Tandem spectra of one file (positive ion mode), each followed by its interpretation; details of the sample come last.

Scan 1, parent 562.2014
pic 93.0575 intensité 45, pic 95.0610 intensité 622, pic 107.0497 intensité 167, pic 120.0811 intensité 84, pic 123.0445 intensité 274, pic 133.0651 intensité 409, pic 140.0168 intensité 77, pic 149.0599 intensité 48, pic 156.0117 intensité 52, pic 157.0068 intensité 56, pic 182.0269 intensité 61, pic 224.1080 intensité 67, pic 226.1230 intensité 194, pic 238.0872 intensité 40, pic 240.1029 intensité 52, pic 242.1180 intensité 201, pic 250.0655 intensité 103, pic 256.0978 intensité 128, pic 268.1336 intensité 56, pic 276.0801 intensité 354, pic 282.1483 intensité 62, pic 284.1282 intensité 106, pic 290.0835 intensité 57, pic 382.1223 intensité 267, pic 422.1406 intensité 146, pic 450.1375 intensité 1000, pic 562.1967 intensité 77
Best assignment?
Small ions: 123.0445 C7H7O2+, 120.0811 C8H10N+, 107.0497 C7H7O+, 95.0610 C5H7N2+. RT 3.9 min.

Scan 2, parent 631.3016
pic 107.0496 intensité 182 [C7H7O+], pic 123.0443 intensité 184 [C7H7O2+], pic 124.0760 intensité 90 [C7H10NO+], pic 180.1020 intensité 1000 [C10H14NO2+], pic 282.1493 intensité 44 [C18H20NO2+], pic 303.1703 intensité 298 [C17H23N2O3+], pic 342.1699 intensité 111 [C20H24NO4+], pic 358.1656 intensité 90 [C20H24NO5+], pic 391.1193 intensité 68 [C23H19O6+], pic 506.2173 intensité 329 [C29H32NO7+ (loss of C7H11NO)]
What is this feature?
Ion formula probably C36H43N2O8+. (p = 0.60). RT 4.0 min.

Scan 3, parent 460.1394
pic 107.0495 intensité 46 [C7H7O+], pic 119.0497 intensité 51 [C8H7O+], pic 121.0651 intensité 59 [C8H9O+], pic 123.0443 intensité 194 [C7H7O2+], pic 130.0653 intensité 48 [C9H8N+], pic 147.0441 intensité 1000 [C9H7O2+], pic 163.0390 intensité 189 [C9H7O3+], pic 174.0550 intensité 57 [C10H8NO2+], pic 202.0499 intensité 69 [C11H8NO3+], pic 280.0609 intensité 82 [C16H10NO4+ (loss of C10H12O3)], pic 296.0918 intensité 44 [C17H14NO4+ (loss of C9H8O3)], pic 298.0711 intensité 93 [C16H12NO5+ (loss of C10H10O2)], pic 298.1077 intensité 44 [C17H16NO4+ (loss of C9H6O3)], pic 316.1185 intensité 58, pic 324.0863 intensité 86, pic 342.0974 intensité 57 [C18H16NO6+ (loss of C8H6O)], pic 444.1446 intensité 211
What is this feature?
Ion formula probably C26H22NO7+. (p = 0.58). RT 4.0 min.

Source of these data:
Source: Homo sapiens
Mass spectrometer: Q Exactive
Time: visit T1
Extract: methanol-water (1:1)
Material: feces
Treatment: anti-inflammatory diet
Clinical group: rheumatoid arthritis
Method: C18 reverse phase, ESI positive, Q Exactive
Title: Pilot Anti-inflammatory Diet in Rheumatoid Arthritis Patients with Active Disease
Tags: rheumatoid arthritis, diet
